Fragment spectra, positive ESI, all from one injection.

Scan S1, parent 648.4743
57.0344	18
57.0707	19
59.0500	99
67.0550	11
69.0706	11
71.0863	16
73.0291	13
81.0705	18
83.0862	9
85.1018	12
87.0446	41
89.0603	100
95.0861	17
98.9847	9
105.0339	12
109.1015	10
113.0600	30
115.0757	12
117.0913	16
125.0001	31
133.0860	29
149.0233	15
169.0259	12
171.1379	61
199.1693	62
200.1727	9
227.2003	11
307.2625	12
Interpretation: Fragments with one fitting formula: 89.0603 C4H9O2+, 87.0446 C4H7O2+, 85.1018 C6H13+, 83.0862 C6H11+, 81.0705 C6H9+, 73.0291 C3H5O2+, 71.0863 C5H11+, 69.0706 C5H9+, 67.0550 C5H7+, 59.0500 C3H7O+, 57.0707 C4H9+, 57.0344 C3H5O+. Often a marker: 89.0603 (polyethylene glycol unit); isomers are possible. Retention 1936 s.

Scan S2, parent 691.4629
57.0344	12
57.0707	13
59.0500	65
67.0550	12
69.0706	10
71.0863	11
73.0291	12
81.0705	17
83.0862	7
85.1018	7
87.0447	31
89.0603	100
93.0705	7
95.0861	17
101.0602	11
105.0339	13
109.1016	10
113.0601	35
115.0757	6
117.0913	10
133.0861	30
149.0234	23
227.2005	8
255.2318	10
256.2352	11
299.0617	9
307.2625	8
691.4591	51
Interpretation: Tentative formulas, best first: C36H67O12+ (score 0.14, explains 96%). Fragments with one fitting formula: 89.0603 C4H9O2+, 87.0447 C4H7O2+, 85.1018 C6H13+, 83.0862 C6H11+, 81.0705 C6H9+, 73.0291 C3H5O2+, 71.0863 C5H11+, 69.0706 C5H9+, 67.0550 C5H7+, 59.0500 C3H7O+, 57.0707 C4H9+, 57.0344 C3H5O+. Often a marker: 89.0603 (polyethylene glycol unit); isomers are possible. Retention 1931 s.

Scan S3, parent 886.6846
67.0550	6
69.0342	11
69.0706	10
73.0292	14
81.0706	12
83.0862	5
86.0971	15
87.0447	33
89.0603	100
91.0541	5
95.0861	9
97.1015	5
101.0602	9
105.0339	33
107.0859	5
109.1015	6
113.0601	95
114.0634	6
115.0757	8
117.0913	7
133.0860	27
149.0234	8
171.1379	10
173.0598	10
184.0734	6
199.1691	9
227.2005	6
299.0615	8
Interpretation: Fragments with one fitting formula: 89.0603 C4H9O2+, 87.0447 C4H7O2+, 86.0971 C5H12N+, 83.0862 C6H11+, 81.0706 C6H9+, 73.0292 C3H5O2+, 69.0706 C5H9+, 67.0550 C5H7+. Often a marker: 89.0603 (polyethylene glycol unit); isomers are possible. Retention 1938 s.

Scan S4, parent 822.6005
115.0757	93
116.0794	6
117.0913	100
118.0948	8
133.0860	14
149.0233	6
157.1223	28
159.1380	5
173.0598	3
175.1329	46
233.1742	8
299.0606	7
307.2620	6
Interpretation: Best ion formula, uncertain: C47H85NO8P+. Estimated probability 0.54. Retention 1935 s.
Assigned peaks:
307.2620 C20H35O2+
233.1742 C12H25O4+
175.1329 C9H19O3+
159.1380 C9H19O2+
157.1223 C9H17O2+
117.0913 C6H13O2+
115.0757 C6H11O2+

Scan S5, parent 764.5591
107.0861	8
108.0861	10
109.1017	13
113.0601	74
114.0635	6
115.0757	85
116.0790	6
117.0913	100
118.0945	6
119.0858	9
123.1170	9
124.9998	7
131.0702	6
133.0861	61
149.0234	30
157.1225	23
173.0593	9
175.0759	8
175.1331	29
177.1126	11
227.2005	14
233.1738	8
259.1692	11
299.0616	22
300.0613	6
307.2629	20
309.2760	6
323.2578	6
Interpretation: Best ion formula, uncertain: C44H79NO7P+. Estimated probability 0.51. Retention 1934 s.
Assigned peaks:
323.2578 C20H35O3+
307.2629 C20H35O2+
259.1692 C17H23O2+
233.1738 C12H25O4+
227.2005 C14H27O2+
175.1331 C9H19O3+
175.0759 C11H11O2+
157.1225 C9H17O2+
131.0702 C6H11O3+
124.9998 C2H6O4P+
123.1170 C9H15+
119.0858 C9H11+
117.0913 C6H13O2+
115.0757 C6H11O2+
113.0601 C6H9O2+
109.1017 C8H13+
107.0861 C8H11+

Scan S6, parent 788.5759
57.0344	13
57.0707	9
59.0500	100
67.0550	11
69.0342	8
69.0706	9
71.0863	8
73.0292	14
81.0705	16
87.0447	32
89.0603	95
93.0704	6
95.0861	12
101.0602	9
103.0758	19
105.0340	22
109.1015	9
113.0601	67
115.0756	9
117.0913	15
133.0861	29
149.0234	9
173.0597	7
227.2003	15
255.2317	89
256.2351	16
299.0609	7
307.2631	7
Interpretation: Ion C39H82NO14+, likely [M+NH4]+ of C39H78O14; structure open. Estimated probability 0.76. Retention 1935 s.
Structure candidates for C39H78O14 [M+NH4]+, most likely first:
CCCCCCCCCCCCCC(=O)OCCOCCOCCOCCOCCOCCOCCOCCOCCOCCOCCOCCOC (in silico) 0.19
none of these 0.81
Assigned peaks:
307.2631 C20H35O2+
255.2317 C16H31O2+
227.2003 C14H27O2+
117.0913 C6H13O2+
115.0756 C6H11O2+
113.0601 C6H9O2+
109.1015 C8H13+
105.0340 C7H5O+
103.0758 C5H11O2+
101.0602 C5H9O2+
95.0861 C7H11+
93.0704 C7H9+
89.0603 C4H9O2+
87.0447 C4H7O2+
81.0705 C6H9+
73.0292 C3H5O2+
71.0863 C5H11+
69.0706 C5H9+
69.0342 C4H5O+
67.0550 C5H7+
59.0500 C3H7O+
57.0707 C4H9+
57.0344 C3H5O+

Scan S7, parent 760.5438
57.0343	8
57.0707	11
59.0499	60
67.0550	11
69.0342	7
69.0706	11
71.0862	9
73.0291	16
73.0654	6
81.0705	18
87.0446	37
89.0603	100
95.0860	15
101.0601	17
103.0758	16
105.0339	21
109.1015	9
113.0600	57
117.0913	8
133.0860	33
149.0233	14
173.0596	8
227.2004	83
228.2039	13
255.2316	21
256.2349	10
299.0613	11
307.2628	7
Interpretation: [M+NH4]+ of C37H74O14; a weak lead is CCCCCCCCCCCC(=O)OCCOCCOCCOCCOCCOCCOCCOCCOCCOCCOCCOCCOC or something close to it. Estimated probability 0.51. Retention 1933 s.
Structure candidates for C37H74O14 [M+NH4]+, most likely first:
CCCCCCCCCCCC(=O)OCCOCCOCCOCCOCCOCCOCCOCCOCCOCCOCCOCCOC 0.33
none of these 0.67
Assigned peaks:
307.2628 C20H35O2+
255.2316 C16H31O2+
227.2004 C14H27O2+
117.0913 C6H13O2+
113.0600 C6H9O2+
109.1015 C8H13+
105.0339 C7H5O+
103.0758 C5H11O2+
101.0601 C5H9O2+
95.0860 C7H11+
89.0603 C4H9O2+
87.0446 C4H7O2+
81.0705 C6H9+
73.0654 C4H9O+
73.0291 C3H5O2+
71.0862 C5H11+
69.0706 C5H9+
69.0342 C4H5O+
67.0550 C5H7+
59.0499 C3H7O+
57.0707 C4H9+
57.0343 C3H5O+

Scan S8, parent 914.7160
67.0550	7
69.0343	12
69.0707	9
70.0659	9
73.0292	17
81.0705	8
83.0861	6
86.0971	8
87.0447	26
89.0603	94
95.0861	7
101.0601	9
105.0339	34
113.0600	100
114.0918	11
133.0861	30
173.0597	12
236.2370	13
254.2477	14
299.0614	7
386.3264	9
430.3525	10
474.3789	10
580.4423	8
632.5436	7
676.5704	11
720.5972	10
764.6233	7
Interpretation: Fragments with one fitting formula: 89.0603 C4H9O2+, 87.0447 C4H7O2+, 86.0971 C5H12N+, 83.0861 C6H11+, 81.0705 C6H9+, 73.0292 C3H5O2+, 70.0659 C4H8N+, 69.0707 C5H9+, 67.0550 C5H7+. Often a marker: 89.0603 (polyethylene glycol unit); isomers are possible. Retention 1933 s.

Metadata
Organism or sample type: Theonella swinhoei
Acquired on: Q Exactive
Strain: yellow chemotype
Dataset: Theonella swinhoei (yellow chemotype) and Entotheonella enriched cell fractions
